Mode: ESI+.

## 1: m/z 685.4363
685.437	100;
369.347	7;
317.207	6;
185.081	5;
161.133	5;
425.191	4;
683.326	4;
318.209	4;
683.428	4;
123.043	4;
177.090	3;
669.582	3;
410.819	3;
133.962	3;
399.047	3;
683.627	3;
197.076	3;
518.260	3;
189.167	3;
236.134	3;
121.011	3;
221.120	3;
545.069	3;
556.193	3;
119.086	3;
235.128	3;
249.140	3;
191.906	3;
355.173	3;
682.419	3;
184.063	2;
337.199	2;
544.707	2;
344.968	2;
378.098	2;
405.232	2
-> Best ion formula, uncertain: C42H63NaO4P+. This ion alone may not settle the call. RT = 835 s

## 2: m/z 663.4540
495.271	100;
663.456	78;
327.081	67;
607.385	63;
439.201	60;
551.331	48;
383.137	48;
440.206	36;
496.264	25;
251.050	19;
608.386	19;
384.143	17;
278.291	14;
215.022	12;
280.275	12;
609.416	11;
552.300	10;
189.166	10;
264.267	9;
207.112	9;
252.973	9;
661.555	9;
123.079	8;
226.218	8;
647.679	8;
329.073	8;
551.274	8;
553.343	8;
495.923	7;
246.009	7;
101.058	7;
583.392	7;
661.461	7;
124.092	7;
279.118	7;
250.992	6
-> The ion is C42H64O4P+. A better scan would help confirm this. RT = 836 s

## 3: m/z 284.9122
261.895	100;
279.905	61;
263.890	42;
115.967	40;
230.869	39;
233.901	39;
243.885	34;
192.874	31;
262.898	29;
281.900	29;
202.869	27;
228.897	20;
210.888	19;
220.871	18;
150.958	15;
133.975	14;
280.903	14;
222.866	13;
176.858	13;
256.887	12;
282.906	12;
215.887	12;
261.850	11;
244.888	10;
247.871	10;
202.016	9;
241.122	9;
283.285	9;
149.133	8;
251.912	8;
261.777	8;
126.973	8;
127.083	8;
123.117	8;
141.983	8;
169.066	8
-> Likely inorganic or metal-containing ion. A better scan would help confirm this. (p = 0.74). RT = 841 s

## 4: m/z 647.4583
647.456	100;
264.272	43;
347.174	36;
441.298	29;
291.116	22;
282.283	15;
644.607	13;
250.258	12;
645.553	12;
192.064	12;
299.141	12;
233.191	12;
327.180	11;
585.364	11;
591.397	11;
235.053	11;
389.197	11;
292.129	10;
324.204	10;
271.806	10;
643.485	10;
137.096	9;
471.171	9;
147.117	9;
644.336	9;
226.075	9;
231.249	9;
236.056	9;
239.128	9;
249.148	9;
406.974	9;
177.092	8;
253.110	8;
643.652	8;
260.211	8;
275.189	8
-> Best ion formula, uncertain: C42H64O3P+. The call may need more than this one scan. RT = 842 s

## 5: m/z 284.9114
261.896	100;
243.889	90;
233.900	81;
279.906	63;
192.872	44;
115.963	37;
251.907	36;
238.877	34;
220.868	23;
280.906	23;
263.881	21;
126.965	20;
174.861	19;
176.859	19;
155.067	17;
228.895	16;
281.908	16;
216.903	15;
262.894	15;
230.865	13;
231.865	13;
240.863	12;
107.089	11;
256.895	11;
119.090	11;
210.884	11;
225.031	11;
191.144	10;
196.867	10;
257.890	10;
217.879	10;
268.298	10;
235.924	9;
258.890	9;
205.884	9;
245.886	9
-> Likely inorganic or metal-containing ion. A better scan would help confirm this. (p = 0.78). RT = 843 s

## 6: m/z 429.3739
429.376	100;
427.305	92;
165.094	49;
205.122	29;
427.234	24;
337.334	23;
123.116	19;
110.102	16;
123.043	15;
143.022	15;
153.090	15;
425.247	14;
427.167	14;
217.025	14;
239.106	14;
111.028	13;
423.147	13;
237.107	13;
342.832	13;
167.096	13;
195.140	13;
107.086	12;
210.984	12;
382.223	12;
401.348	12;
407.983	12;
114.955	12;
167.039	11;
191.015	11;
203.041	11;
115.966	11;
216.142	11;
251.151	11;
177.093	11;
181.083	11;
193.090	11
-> Best ion formula, uncertain: C29H49O2+. Much of the strong signal is not assigned to this ion. RT = 845 s

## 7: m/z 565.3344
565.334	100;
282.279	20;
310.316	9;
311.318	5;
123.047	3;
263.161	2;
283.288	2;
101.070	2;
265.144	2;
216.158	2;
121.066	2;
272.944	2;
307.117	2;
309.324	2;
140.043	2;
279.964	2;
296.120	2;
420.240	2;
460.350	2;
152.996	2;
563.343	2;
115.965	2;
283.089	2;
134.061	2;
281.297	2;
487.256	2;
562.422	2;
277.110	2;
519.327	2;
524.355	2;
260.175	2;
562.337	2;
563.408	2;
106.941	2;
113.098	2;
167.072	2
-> No confident match or formula. RT = 846 s

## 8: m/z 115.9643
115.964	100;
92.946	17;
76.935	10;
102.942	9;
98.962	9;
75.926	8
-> Likely inorganic or metal-containing ion. A better scan would help confirm this. (p = 0.78). RT = 846 s

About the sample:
Organism or sample type: Homo sapiens
Mass spectrometer: maXis 4G
Preparation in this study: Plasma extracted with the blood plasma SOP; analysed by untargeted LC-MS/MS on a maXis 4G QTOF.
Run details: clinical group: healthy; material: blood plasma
Dataset: Nobel twin study blood plasma
Repository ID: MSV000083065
